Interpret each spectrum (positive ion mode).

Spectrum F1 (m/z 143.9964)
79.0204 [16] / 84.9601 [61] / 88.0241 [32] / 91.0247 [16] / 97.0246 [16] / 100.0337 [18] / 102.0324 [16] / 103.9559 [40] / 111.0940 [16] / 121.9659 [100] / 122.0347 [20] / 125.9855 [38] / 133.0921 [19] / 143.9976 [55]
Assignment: Likely inorganic or metal-containing ion. A better scan would help confirm this. (p = 0.77). Observed at 600 s.

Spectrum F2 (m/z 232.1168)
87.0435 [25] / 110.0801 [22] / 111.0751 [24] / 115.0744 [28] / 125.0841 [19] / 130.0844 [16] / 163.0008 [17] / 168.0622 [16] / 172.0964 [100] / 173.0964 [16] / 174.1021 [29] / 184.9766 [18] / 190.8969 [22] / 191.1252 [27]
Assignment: Best ion formula, uncertain: C10H18NO5+. This ion alone may not settle the call. Observed at 590 s.

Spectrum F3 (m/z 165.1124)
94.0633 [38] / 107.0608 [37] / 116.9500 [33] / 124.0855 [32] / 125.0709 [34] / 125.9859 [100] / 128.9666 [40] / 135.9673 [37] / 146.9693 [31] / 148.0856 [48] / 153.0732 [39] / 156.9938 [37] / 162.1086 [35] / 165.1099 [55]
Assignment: Mass differences fit NH3 to 148.0856. Observed at 599 s.

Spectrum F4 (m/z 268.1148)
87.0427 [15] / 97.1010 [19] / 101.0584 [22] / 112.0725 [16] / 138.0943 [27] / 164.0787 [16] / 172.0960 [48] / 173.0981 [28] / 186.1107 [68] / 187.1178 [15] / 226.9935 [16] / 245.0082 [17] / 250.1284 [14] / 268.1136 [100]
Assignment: Likely formula C11H19NO5 ([M+Na]+, ion C11H19NNaO5+). Likely class: Carboxylic acids and derivatives. A better scan would help confirm this. (p = 0.89). Observed at 570 s.
Assigned peaks: 87.0427 C4H7O2+; 97.1010 C7H13+; 101.0584 C5H9O2+; 112.0725 C4H11NNaO+; 172.0960 C8H14NO3+; 268.1136 precursor
Candidates for C11H19NO5 [M+Na]+, with the chance of each: CCC(=O)OCCN(CCOC(C)=O)C(C)=O (in silico) 0.10; 2-[formyl(2-propanoyloxyethyl)amino]ethyl propanoate, CCC(=O)OCCN(C=O)CCOC(=O)CC 0.08; something else 0.82

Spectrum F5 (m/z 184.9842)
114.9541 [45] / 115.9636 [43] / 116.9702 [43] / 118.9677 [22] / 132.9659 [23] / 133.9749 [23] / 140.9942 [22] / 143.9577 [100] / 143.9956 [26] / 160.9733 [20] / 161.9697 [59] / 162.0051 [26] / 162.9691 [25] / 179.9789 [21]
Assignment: Likely inorganic or metal-containing ion. A better scan would help confirm this. (p = 0.78). Observed at 598 s.

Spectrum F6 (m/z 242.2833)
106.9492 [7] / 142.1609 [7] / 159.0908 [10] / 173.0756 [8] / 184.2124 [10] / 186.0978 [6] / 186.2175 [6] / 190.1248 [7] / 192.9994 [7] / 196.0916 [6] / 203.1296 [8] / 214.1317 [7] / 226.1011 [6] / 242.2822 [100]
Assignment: Ion formula C16H36N+; adduct and structure open. A better scan would help confirm this. Observed at 596 s.

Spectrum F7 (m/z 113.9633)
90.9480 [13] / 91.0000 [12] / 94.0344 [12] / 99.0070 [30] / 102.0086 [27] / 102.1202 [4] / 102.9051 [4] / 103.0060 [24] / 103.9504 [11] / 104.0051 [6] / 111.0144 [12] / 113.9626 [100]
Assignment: Likely inorganic or metal-containing ion. A better scan would help confirm this. (p = 0.74). Observed at 600 s.

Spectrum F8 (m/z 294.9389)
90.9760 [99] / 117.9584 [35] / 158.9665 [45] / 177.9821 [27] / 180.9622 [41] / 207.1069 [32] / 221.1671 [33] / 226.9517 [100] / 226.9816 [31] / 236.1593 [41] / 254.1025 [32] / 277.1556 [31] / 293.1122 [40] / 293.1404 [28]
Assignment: Likely inorganic or metal-containing ion. A better scan would help confirm this. (p = 0.77). Observed at 579 s.

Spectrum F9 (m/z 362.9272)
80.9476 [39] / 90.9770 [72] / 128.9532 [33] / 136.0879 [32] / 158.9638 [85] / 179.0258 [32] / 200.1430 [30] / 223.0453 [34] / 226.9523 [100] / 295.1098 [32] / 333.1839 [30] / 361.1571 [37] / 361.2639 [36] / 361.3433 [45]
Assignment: Likely inorganic or metal-containing ion. A better scan would help confirm this. (p = 0.78). Observed at 593 s.

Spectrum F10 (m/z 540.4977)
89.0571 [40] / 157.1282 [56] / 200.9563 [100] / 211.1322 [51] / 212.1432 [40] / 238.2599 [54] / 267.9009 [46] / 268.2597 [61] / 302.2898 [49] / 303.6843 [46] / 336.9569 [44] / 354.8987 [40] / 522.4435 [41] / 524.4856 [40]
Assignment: Best ion formula, uncertain: C33H66NO4+. Much of the strong signal is not assigned to this ion. Observed at 582 s.

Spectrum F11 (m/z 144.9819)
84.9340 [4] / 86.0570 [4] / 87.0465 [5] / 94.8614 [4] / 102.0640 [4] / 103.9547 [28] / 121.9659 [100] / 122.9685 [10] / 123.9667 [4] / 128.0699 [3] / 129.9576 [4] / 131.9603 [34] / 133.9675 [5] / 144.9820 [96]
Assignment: Likely inorganic or metal-containing ion. (p = 0.80). Observed at 572 s.

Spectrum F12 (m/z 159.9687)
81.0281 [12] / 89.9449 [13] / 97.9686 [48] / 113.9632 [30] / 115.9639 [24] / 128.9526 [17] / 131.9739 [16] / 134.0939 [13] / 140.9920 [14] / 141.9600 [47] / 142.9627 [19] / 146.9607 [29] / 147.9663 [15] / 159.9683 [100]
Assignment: Likely inorganic or metal-containing ion. A better scan would help confirm this. (p = 0.78). Observed at 600 s.

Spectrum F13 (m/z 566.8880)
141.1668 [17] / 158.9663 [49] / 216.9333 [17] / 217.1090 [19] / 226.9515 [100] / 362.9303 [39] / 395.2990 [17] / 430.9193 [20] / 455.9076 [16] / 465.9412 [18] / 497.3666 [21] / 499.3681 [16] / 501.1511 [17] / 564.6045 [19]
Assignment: Likely inorganic or metal-containing ion. A better scan would help confirm this. (p = 0.78). Observed at 595 s.

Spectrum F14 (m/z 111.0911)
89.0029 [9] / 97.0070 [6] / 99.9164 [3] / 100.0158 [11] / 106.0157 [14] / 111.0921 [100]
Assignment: Best ion formula, uncertain: C6H11N2+. A better scan would help confirm this. Observed at 597 s.

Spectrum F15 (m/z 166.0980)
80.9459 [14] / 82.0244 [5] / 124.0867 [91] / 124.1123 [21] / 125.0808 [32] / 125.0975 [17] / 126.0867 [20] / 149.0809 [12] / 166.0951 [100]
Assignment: Mass differences fit C2H2O to 124.0867. Observed at 572 s.

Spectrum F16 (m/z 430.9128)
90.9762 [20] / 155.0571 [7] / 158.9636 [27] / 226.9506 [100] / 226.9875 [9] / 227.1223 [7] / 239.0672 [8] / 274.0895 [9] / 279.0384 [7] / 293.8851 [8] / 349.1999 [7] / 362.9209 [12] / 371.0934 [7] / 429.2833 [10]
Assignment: Likely inorganic or metal-containing ion. A better scan would help confirm this. (p = 0.78). Observed at 597 s.

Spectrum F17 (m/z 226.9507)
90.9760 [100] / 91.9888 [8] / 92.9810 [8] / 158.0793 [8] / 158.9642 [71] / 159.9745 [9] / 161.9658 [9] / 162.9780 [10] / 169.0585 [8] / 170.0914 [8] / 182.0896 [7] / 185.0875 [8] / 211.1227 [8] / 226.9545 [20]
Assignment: Reads as salt cluster ion (C3HO4F3Na3+). A better scan would help confirm this. (p = 0.95). Observed at 592 s.

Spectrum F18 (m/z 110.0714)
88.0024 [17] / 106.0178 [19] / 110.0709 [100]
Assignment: Likely formula C5H7N3 ([M+H]+, ion C5H8N3+). Observed at 594 s.

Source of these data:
Organism: Homo sapiens
MS platform: maXis
Time: week 0
Clinical group: healthy
Material: skin swab, Foot
Method: C18 positive ESI, maXis Q-TOF
Treatment: personal products before study
Project: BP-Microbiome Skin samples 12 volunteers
